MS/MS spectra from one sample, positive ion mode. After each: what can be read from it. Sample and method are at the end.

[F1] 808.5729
808.5742 [3.9] (C42H83NO11P+ (precursor))
806.5641 [5.8]
751.5604 [3.7]
751.5009 [3.4]
750.5814 [7.4]
748.4639 [3.7]
747.4674 [3.6]
627.5221 [3.4]
626.5937 [4.0]
622.4885 [5.7]
551.3544 [3.8]
480.2756 [4.3]
222.0874 [4.6]
186.0798 [3.9]
185.0758 [18.1]
184.0727 [100.0] (C5H15NO4P+)
146.9835 [15.9] (C4H4O4P+)
124.9964 [4.9]
Annotation?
Ion formula probably C42H83NO11P+. A better scan would help confirm this. Eluted at 6.1 min.
Chance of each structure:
CCCCCCCCCCCCCCCC(=O)OCC(COP(=O)([O-])OCC[N+](C)(C)C)OC(=O)CCCCCCCC1OOC(CCCCCCCC)O1 as [M+H]+: 20%
CCCCCCCCCCCCCCCC(=O)OCC(COP(=O)(O)OCC[N+](C)(C)C)OC(=O)CCCCCCCC1OOOC1CCCCCCCC as [M]+: 5%
something else: 75%

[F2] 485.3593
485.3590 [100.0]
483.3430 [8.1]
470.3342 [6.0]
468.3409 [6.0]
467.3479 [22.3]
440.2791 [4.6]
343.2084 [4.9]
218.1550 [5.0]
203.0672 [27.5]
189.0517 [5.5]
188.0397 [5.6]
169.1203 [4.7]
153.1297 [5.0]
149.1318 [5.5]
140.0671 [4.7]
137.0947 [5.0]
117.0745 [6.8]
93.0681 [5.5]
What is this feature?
Ion formula probably C29H50NaO4+. Eluted at 6.1 min.

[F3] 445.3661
219.1382 [17.9] (C14H19O2+)
217.1179 [10.3]
206.1303 [12.2] (C13H18O2+•)
205.1228 [21.0] (C13H17O2+)
203.1055 [23.9] (C13H15O2+)
202.0956 [10.9]
199.1133 [14.6]
191.1052 [18.1]
189.1283 [11.3]
189.0898 [12.8] (C12H13O2+)
178.0956 [12.2]
177.1284 [11.3]
173.0969 [13.0]
165.0909 [100.0] (C10H13O2+)
163.1088 [9.9]
159.1175 [9.9]
135.1194 [10.7]
109.1026 [11.7]
Best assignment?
Ion formula probably C29H49O3+. Eluted at 6.1 min.

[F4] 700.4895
700.4912 [13.3] (C36H72NNaO8P+ (precursor))
641.4152 [11.5] (C33H63NaO8P+)
640.4540 [3.4]
518.4236 [12.6]
517.4230 [26.5]
516.4711 [3.4]
496.4391 [10.5]
495.4400 [20.0] (C31H59O4+)
327.2276 [3.4]
254.2479 [3.8]
239.2346 [3.8]
194.9997 [3.9]
184.0732 [100.0]
164.9909 [5.9]
146.9822 [55.3] (C2H5NaO4P+)
124.9986 [3.4]
109.1000 [3.6]
86.0968 [7.6] (C5H12N+)
What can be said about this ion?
Ion formula probably C36H72NNaO8P+. A better scan would help confirm this. Eluted at 6.3 min.

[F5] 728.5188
728.5188 [18.6] (C38H76NNaO8P+ (precursor))
670.4524 [6.2]
669.4979 [13.2]
669.4474 [22.2] (C35H67NaO8P+)
668.4929 [14.5]
546.4592 [10.4]
545.5082 [8.7]
545.4532 [30.8]
544.5035 [13.5] (C34H67NNaO2+)
542.4951 [13.4]
524.4768 [11.1]
523.4722 [27.1] (C33H63O4+)
522.5294 [5.4]
184.0733 [100.0]
164.9913 [6.1] (C2H7NaO5P+)
146.9817 [86.1] (C2H5NaO4P+)
125.0005 [5.7]
86.0957 [5.5] (C5H12N+)
Best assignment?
Ion formula probably C38H76NNaO8P+. Eluted at 6.3 min.

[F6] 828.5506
828.5409 [11.9]
825.6626 [9.2]
646.4967 [12.7]
645.4814 [11.3] (C36H70O7P+)
643.4678 [14.5]
423.3509 [9.2]
305.9811 [22.4]
303.9936 [9.8]
233.1547 [10.0]
226.0848 [9.5] (C14H12NO2+)
184.0735 [100.0] (C5H15NO4P+)
175.1290 [9.5]
163.1500 [11.1]
163.0129 [9.5]
146.9815 [22.2]
143.1262 [9.0]
93.0738 [9.5]
86.0993 [21.1]
Annotation?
Ion formula probably C48H79NO8P+. Eluted at 6.5 min.

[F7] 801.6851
798.6031 [4.4]
739.4688 [3.4]
621.4860 [4.8]
486.2504 [3.5]
349.2106 [3.4]
331.1889 [3.9]
326.2031 [3.6]
305.9776 [3.6]
283.9940 [3.5]
200.1339 [3.4]
186.0813 [7.2]
185.0807 [13.3]
184.0729 [100.0] (C5H15NO4P+)
184.0417 [12.5]
152.0472 [3.5]
146.9800 [4.9]
98.9859 [4.0]
64.0193 [3.6]
What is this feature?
Likely the lipid SM 41:1;O2 (C46H93N2O6P, [M+H]+). Eluted at 6.5 min.

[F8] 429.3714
205.1221 [10.4] (C13H17O2+)
191.1068 [3.4]
190.0973 [2.8]
177.0868 [3.3]
166.0927 [11.7]
165.0909 [100.0] (C10H13O2+)
163.1108 [2.1]
163.0761 [2.8]
138.1019 [2.3]
137.0961 [11.6] (C9H13O+)
109.1016 [2.3]
81.0691 [2.8]
Identity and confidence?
Ion C29H49O2+, likely [M+H]+ of C29H48O2; structure open. Eluted at 6.6 min.
Chance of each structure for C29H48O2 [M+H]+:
Cc1c(C)c2c(c(C)c1O)CCC(C)(C=CCC(C)CCCC(C)CCCC(C)C)O2: 19%
Cc1c(C)c2c(c(C)c1O)CCC(C)(CCCC(C)CCCC(C)CCC1CC1C)O2: 5%
C=C(C)C(CCC(C)CCCC(C)C)CCC1(C)CCc2c(C)c(O)c(C)c(C)c2O1: 4%
CCCCCCCCCCCCCC=CCC1(C)CCc2c(C)c(O)c(C)c(C)c2O1: 3%
something else: 69%

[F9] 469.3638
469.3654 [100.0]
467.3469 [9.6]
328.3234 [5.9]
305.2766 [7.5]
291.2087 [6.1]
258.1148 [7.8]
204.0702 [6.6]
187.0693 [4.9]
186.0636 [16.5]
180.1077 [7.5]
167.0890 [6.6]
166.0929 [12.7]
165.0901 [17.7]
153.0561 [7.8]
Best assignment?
The ion is C29H50NaO3+. Another ion of the same compound would help confirm this. Eluted at 6.7 min.

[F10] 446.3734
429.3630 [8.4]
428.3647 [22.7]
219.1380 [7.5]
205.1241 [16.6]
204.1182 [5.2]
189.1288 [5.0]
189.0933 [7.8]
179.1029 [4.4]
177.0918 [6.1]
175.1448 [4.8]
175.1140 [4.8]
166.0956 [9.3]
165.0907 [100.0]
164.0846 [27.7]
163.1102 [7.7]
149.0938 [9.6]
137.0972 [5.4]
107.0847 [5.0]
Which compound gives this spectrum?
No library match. Candidate ion formulas, none certain: C27H48N3O2+ (36% of fragment height); C25H53NO3P+ (34% of fragment height). The first would be C27H47N3O2 as [M+H]+. Assuming C27H48N3O2+: peaks explained: 219.1380 C14H19O2+, 165.0907 C10H13O2+, 107.0847 C8H11+. Eluted at 6.7 min.

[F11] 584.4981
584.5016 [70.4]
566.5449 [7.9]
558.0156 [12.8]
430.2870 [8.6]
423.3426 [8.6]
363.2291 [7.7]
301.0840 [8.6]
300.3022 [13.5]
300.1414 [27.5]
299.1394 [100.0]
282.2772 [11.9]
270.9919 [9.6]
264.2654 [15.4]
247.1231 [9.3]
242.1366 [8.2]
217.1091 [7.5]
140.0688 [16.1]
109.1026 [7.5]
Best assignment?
Ion formula probably C36H67NNaO3+. Another ion of the same compound would help confirm this. Eluted at 6.7 min.

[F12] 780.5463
780.5464 [8.4] (C42H80NNaO8P+ (precursor))
777.5334 [3.9]
724.4830 [4.0]
721.4722 [11.9]
719.4695 [5.7]
598.4958 [9.1]
597.4834 [9.7]
576.4796 [5.4]
575.5071 [7.3]
542.4871 [6.9] (C34H65NNaO2+)
461.2307 [3.6]
349.2591 [3.9]
239.2316 [3.6]
185.0778 [6.8]
184.0734 [100.0]
146.9805 [15.7] (C2H5NaO4P+)
124.9952 [3.8]
99.0850 [4.0]
What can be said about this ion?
Ion formula probably C42H80NNaO8P+. Eluted at 6.7 min.

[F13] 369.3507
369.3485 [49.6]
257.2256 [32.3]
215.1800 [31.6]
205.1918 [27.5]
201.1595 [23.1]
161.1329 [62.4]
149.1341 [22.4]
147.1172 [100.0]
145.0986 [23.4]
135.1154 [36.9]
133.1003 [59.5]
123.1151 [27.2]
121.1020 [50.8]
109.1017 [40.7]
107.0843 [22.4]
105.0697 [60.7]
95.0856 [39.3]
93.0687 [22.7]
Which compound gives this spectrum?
The ion is C27H45+. A better scan would help confirm this. Eluted at 6.8 min.

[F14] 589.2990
302.1571 [12.9]
301.1538 [100.0] (C17H21N2O3+)
300.1391 [4.7]
299.1392 [11.8] (C17H19N2O3+)
273.1582 [3.7]
What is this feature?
Tentatively CCC1=C(C)C(=O)NC1=Cc1[nH]c(Cc2[nH]c(CC3=NC(=O)C(C)=C3CC)c(CCC(=O)O)c2C)c(C)c1CCC(=O)O or a related isomer (C33H40N4O6, [M+H]+). Likely class: Tetrapyrroles and derivatives. Eluted at 6.8 min.
Chance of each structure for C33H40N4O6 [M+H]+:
CCC1=C(C)C(=Cc2[nH]c(Cc3[nH]c(C=C4NC(=O)C(CC)=C4C)c(C)c3CCC(=O)O)c(CCC(=O)O)c2C)NC1=O: 25%
CCC1=C(C)C(=Cc2[nH]c(Cc3[nH]c(C=C4NC(=O)C(C)=C4CC)c(C)c3CCC(=O)O)c(CCC(=O)O)c2C)NC1=O: 20%
CCC1=C(C)C(=O)N=C1Cc1[nH]c(Cc2[nH]c(CC3=NC(=O)C(C)=C3CC)c(C)c2CCC(=O)O)c(CCC(=O)O)c1C: 6%
CCC1=C(C)C(=O)NC1=Cc1[nH]c(Cc2[nH]c(CC3=NC(=O)C(C)=C3CC)c(CCC(=O)O)c2C)c(C)c1CCC(=O)O: 4%
something else: 45%

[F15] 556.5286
539.5190 [4.5]
538.5145 [16.0]
319.3099 [6.6]
318.7369 [5.4]
315.2765 [4.5]
301.2903 [6.8]
300.2890 [26.8] (C18H38NO2+)
300.0623 [4.8]
283.2800 [7.8]
282.2774 [23.3] (C18H36NO+)
265.2708 [25.0]
264.2679 [100.0] (C18H34N+)
256.2626 [8.3] (C16H34NO+)
253.2731 [8.5]
252.2682 [19.1] (C17H34N+)
121.1069 [4.5]
95.0871 [5.6]
79.0474 [5.4]
Best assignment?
A weak lead: Cer 34:0;O3, C34H69NO4, [M+H]+. A better scan would help confirm this. Eluted at 6.8 min.

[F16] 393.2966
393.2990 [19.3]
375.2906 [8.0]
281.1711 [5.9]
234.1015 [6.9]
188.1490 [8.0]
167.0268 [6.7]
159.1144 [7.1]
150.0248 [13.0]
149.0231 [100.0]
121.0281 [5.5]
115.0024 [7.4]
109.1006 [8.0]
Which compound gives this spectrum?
Ion formula probably C22H42NaO4+. A better scan would help confirm this. Eluted at 6.9 min.

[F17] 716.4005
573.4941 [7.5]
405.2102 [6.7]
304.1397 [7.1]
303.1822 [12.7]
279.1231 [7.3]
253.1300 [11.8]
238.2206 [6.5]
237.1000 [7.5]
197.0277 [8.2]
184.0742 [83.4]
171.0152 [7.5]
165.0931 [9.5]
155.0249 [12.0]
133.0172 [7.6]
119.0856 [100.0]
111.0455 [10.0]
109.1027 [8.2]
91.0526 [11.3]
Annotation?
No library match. Formula: undetermined. Fragments with one fitting formula: 119.0856 C9H11+. Eluted at 6.9 min.

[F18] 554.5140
536.4998 [5.6]
518.4944 [9.9]
518.4494 [5.0]
283.2837 [14.3]
282.2782 [21.9] (C18H36NO+)
265.2695 [18.3]
264.2687 [100.0] (C18H34N+)
254.2471 [11.2] (C16H32NO+)
253.2727 [7.9]
252.2676 [35.3] (C17H34N+)
250.2510 [10.2]
237.2393 [6.0]
236.2355 [23.4]
224.2234 [6.9]
149.1321 [4.7] (C11H17+)
123.1193 [4.5]
109.1011 [6.0] (C8H13+)
107.0874 [8.3]
What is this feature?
Likely the lipid Cer 34:1;O3 (C34H67NO4, [M+H]+). Eluted at 6.9 min.

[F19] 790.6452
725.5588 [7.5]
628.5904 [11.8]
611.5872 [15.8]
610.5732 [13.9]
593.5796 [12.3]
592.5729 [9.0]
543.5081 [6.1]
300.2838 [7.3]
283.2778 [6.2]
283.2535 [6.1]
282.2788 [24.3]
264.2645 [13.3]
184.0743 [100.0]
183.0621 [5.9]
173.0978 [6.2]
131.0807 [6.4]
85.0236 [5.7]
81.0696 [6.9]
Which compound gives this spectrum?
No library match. Formula: undetermined. Precursor loses C6H10O5 to 628.5904. Fragments with one fitting formula: 131.0807 C5H11N2O2+, 81.0696 C6H9+. Eluted at 7.0 min.

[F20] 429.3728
429.3741 [6.6] (C29H49O2+ (precursor))
233.1543 [10.1]
219.1389 [7.3]
205.1212 [17.8] (C13H17O2+)
192.1090 [5.8]
191.1075 [14.4]
179.1029 [6.4]
177.0910 [16.8] (C11H13O2+)
173.1357 [7.8]
167.0751 [6.4]
166.0939 [9.9]
165.0906 [100.0] (C10H13O2+)
164.0840 [34.4]
163.1114 [12.7] (C11H15O+)
151.0738 [8.7]
149.0967 [14.2] (C10H13O+)
137.0945 [11.5]
137.0602 [6.0] (C8H9O2+)
What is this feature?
The ion is C29H49O2+. A better scan would help confirm this. Eluted at 7.1 min.

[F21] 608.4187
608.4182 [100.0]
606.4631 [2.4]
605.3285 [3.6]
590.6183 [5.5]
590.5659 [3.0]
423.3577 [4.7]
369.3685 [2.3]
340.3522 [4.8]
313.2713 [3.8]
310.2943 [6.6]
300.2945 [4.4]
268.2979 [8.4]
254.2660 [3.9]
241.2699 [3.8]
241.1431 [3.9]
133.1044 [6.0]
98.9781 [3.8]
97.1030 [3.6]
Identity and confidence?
Ion formula probably C36H60NNaO3P+. Another ion of the same compound would help confirm this. Eluted at 7.3 min.

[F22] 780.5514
780.5544 [14.0] (C44H79NO8P+ (precursor))
723.4526 [10.7]
722.4736 [7.8] (C40H69NO8P+)
721.4160 [8.0]
597.4792 [11.7]
575.5018 [7.4] (C37H67O4+)
440.2625 [8.6]
225.0441 [7.6]
215.1507 [8.4]
185.0771 [12.3]
184.0743 [100.0] (C12H10NO+)
164.9894 [18.3]
155.1074 [7.6]
146.9795 [24.2]
139.0697 [7.2]
99.0752 [7.4]
93.0681 [7.8]
86.0994 [8.8]
Identity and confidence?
Ion C44H79NO8P+, likely [M+H]+ of C44H78NO8P; structure open. Eluted at 7.3 min.

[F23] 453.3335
453.3332 [29.3] (C28H46NaO3+ (precursor))
206.0549 [8.2]
205.0482 [4.4]
189.0488 [6.9]
188.0396 [20.6]
187.0825 [6.3]
187.0370 [100.0] (C9H8NaO3+)
129.0735 [6.3]
119.0870 [7.4]
111.0499 [7.4]
Identity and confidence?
Ion formula probably C28H46NaO3+. Another ion of the same compound would help confirm this. Eluted at 7.5 min.

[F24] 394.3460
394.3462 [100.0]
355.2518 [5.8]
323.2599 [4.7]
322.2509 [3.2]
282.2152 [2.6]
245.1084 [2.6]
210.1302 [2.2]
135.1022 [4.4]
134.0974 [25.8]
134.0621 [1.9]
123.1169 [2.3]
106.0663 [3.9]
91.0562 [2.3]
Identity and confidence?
The ion is C28H44N+. A better scan would help confirm this. Eluted at 7.5 min.

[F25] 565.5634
327.3387 [29.6]
311.3090 [16.8]
310.3089 [69.6] (C20H40NO+)
309.3272 [28.8]
300.2926 [20.9]
299.3069 [12.2]
292.3002 [13.0] (C20H38N+)
285.2986 [14.4]
283.2819 [27.4]
282.2794 [93.8] (C18H36NO+)
281.2977 [20.4]
270.2846 [16.6]
265.2703 [25.8]
264.2677 [100.0] (C18H34N+)
262.2490 [10.6]
252.2646 [11.4]
250.2606 [13.3]
82.0679 [11.7]
What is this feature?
Tentatively N-[2-(hexadecanoylamino)ethyl]octadecanamide, CCCCCCCCCCCCCCCCCC(=O)NCCNC(=O)CCCCCCCCCCCCCCC or a related isomer (C36H72N2O2, [M+H]+). Eluted at 7.5 min.
Chance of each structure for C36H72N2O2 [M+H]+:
N-[2-(hexadecanoylamino)ethyl]octadecanamide, CCCCCCCCCCCCCCCCCC(=O)NCCNC(=O)CCCCCCCCCCCCCCC: 63%
something else: 37%

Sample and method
Sample origin: Mus musculus
Mass spectrometer: impact
Sample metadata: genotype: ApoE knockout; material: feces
Study: ApoE-Knockout Mice Hypoxia Antibiotics
Accession: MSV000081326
